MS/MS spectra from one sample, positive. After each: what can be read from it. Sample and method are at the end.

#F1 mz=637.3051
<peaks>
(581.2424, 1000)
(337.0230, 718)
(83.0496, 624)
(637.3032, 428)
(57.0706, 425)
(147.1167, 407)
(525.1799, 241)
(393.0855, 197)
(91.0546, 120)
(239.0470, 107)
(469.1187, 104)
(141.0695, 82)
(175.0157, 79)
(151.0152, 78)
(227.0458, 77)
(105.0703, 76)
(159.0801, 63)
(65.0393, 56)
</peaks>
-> Best ion formula, uncertain: C33H51O8P2+. It comes off at 8.2 min.
Peaks: m/z 57.0706 C4H9+ | m/z 65.0393 C5H5+ | m/z 83.0496 C5H7O+ | m/z 91.0546 C7H7+ | m/z 105.0703 C8H9+ | m/z 141.0695 C11H9+ | m/z 147.1167 C11H15+ | m/z 151.0152 C4H8O4P+ | m/z 159.0801 C11H11O+ | m/z 175.0157 C6H8O4P+ | m/z 227.0458 C10H12O4P+ | m/z 239.0470 C11H12O4P+ | m/z 393.0855 C15H23O8P2+ | m/z 469.1187 C21H27O8P2+ | m/z 525.1799 C25H35O8P2+ | m/z 581.2424 C29H43O8P2+ | m/z 637.3032 C33H51O8P2+ precursor
Structure candidates for C33H50O8P2 [M+H]+, most likely first: CC(C)(C)c1ccc(OP2(=O)OCC3(CO2)COP(=O)(Oc2ccc(C(C)(C)C)cc2C(C)(C)C)OC3)c(C(C)(C)C)c1, p=0.49 | something else, p=0.51

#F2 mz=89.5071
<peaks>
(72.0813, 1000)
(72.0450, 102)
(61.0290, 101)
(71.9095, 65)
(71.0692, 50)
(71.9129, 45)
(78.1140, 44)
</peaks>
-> No confident match or formula. It comes off at 8.2 min.

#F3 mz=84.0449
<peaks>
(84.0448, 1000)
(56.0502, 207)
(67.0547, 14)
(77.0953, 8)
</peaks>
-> Likely formula C4H5NO ([M+H]+, ion C4H6NO+). A better scan would help confirm this. It comes off at 8.2 min.
Peaks: m/z 56.0502 C3H6N+ | m/z 84.0448 C4H6NO+ precursor

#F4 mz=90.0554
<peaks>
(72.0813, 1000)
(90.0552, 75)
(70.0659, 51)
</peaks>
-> The ion is C3H8NO2+. Much of the strong signal is not assigned to this ion. It comes off at 8.2 min.

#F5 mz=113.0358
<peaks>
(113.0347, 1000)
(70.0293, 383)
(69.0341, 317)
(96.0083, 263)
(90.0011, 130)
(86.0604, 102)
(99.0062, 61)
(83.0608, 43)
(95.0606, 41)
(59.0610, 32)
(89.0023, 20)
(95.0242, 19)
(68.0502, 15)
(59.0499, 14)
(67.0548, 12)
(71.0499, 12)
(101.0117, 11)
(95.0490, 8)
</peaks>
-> Neutral losses: NH3 to 96.0083, HNCO to 70.0293. Low-mass fragments fit 96.0083 C4H2NO2+, 70.0293 C3H4NO+, 69.0341 C4H5O+. It comes off at 8.2 min.

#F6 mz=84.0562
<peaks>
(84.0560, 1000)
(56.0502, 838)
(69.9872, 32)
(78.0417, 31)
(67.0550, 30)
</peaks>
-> Best ion formula, uncertain: C3H6N3+. A better scan would help confirm this. It comes off at 8.2 min.

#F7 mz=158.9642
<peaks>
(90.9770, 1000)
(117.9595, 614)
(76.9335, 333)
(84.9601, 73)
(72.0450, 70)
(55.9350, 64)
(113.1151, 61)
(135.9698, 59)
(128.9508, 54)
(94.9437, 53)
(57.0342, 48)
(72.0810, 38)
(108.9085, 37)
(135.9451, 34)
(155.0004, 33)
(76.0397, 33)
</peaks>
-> Likely inorganic or metal-containing ion. It comes off at 8.2 min.

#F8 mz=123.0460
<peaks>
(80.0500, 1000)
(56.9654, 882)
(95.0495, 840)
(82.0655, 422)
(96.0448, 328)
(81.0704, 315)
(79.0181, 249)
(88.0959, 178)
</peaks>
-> Low-mass fragments fit 79.0181 C5H3O+. It comes off at 8.3 min.

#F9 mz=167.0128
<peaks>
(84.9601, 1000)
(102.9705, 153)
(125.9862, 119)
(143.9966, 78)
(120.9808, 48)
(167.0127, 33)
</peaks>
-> Likely calcium adduct ion: CaC5H7N2O2+. It comes off at 8.3 min.

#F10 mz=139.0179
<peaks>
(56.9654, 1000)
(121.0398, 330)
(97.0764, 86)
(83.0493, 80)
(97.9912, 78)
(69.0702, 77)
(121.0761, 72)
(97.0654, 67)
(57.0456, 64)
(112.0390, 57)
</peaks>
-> Likely calcium adduct ion: CaC4H7N2O+. A better scan would help confirm this. It comes off at 8.3 min.

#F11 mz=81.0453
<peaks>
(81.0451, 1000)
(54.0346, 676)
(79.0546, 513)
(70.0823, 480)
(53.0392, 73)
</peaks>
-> The ion is C4H5N2+. A better scan would help confirm this. It comes off at 8.3 min.

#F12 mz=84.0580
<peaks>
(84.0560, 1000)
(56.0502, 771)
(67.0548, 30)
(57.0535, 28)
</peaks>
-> Likely formula C3H5N3 ([M+H]+, ion C3H6N3+). It comes off at 8.3 min.

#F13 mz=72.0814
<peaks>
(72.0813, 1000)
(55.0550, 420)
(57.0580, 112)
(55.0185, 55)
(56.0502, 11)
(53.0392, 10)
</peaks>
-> Best ion formula, uncertain: C4H10N+. It comes off at 8.3 min.
Peaks: m/z 55.0550 C4H7+ | m/z 72.0813 C4H10N+ precursor

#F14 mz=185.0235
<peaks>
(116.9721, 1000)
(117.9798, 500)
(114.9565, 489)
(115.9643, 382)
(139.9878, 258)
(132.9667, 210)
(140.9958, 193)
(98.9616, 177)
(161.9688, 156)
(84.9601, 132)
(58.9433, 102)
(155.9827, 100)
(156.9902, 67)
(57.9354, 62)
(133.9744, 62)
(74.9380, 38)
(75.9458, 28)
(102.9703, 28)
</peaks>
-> Likely inorganic or metal-containing ion. It comes off at 8.3 min.

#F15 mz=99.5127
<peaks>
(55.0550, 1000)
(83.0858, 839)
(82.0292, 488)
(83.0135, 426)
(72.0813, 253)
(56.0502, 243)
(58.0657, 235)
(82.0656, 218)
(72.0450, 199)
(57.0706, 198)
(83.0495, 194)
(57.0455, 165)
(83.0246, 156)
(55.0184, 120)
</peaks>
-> Unknown. It comes off at 8.4 min.

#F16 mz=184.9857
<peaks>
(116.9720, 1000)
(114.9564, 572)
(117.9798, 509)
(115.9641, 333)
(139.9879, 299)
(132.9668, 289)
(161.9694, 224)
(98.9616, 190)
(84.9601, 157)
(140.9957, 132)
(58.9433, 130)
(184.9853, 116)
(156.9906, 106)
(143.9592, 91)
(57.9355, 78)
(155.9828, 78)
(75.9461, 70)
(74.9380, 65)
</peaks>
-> Likely inorganic or metal-containing ion. It comes off at 8.4 min.

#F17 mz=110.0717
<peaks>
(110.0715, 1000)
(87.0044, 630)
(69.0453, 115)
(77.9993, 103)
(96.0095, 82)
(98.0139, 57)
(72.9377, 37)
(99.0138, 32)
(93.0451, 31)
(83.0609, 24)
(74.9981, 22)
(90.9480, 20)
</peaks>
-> Likely formula C5H7N3 ([M+H]+, ion C5H8N3+). It comes off at 8.4 min.

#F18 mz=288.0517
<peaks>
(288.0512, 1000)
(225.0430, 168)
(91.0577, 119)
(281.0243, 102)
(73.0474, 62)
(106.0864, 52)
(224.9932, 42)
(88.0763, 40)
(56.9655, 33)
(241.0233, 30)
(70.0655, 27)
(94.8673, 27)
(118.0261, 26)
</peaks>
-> Likely magnesium adduct ion: MgC10H16O6S+. It comes off at 8.4 min.

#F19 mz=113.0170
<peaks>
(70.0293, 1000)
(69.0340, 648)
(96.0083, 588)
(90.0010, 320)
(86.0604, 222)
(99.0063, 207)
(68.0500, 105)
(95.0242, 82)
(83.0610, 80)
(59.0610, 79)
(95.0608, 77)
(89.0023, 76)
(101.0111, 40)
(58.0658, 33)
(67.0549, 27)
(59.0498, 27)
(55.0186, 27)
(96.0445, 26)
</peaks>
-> Unknown. It comes off at 8.4 min.

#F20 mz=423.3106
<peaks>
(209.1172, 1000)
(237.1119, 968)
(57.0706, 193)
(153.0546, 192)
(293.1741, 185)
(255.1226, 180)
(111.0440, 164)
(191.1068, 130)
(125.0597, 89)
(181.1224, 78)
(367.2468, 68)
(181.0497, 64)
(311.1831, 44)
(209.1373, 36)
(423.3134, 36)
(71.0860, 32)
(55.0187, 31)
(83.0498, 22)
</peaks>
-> Likely formula C25H42O5 ([M+H]+, ion C25H43O5+). It comes off at 8.4 min.
Peaks: m/z 57.0706 C4H9+ | m/z 111.0440 C6H7O2+ | m/z 125.0597 C7H9O2+ | m/z 153.0546 C8H9O3+ | m/z 181.0497 C9H9O4+ | m/z 181.1224 C11H17O2+ | m/z 191.1068 C12H15O2+ | m/z 209.1172 C12H17O3+ | m/z 237.1119 C13H17O4+ | m/z 255.1226 C13H19O5+ | m/z 293.1741 C17H25O4+ | m/z 367.2468 C21H35O5+ | m/z 423.3134 C25H43O5+ precursor

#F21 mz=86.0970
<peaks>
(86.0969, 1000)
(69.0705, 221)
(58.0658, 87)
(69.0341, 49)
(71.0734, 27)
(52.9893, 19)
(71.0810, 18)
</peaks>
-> Likely formula C5H11N ([M+H]+, ion C5H12N+). It comes off at 8.4 min.
Peaks: m/z 58.0658 C3H8N+ | m/z 69.0705 C5H9+ | m/z 86.0969 C5H12N+ precursor
Structure candidates for C5H11N [M+H]+, most likely first: Piperidine, C1CCNCC1, p=0.40 | 3-methylbutan-1-imine, CC(C)CC=N, p=0.10 | 2-methylbutan-1-imine, CCC(C)C=N, p=0.04 | something else, p=0.46

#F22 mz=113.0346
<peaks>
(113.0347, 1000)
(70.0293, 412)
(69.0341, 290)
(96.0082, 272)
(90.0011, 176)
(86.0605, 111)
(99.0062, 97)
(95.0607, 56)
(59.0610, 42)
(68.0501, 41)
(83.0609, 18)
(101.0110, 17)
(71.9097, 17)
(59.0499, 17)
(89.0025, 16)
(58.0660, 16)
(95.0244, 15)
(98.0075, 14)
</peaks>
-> Tentatively Uracil, O=c1cc[nH]c(=O)[nH]1 (C4H4N2O2, [M+H]+). It comes off at 8.5 min.

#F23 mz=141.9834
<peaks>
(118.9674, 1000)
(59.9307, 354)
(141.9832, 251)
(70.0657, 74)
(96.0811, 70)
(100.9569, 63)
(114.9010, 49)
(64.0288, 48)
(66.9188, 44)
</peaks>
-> Likely inorganic or metal-containing ion. A better scan would help confirm this. It comes off at 8.5 min.

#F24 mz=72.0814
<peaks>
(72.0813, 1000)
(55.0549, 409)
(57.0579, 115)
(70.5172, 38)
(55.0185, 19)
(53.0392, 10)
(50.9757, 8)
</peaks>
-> Best ion formula, uncertain: C4H10N+. It comes off at 8.6 min.
Peaks: m/z 55.0549 C4H7+ | m/z 72.0813 C4H10N+ precursor

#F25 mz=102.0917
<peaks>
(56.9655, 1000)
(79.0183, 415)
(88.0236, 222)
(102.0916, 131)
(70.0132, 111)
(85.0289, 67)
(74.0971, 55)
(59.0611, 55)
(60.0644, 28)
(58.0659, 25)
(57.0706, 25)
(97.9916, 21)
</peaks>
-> Best ion formula, uncertain: C5H12NO+. May be an in-source fragment. Much of the strong signal is not assigned to this ion. It comes off at 8.6 min.

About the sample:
Acquired on: Q Exactive Plus
Sample metadata: state: OK; extract: methanol/dichloromethane/ethyl acetate/acetonitrile 1:1:1:1; material: backyard soil; method: C18 reverse phase, positive mode, Q Exactive Plus; setting: city: Oklahoma City
Title: Universtiy of Oklahoma USA soils 2019
Keywords: soil, citizen science
Accession: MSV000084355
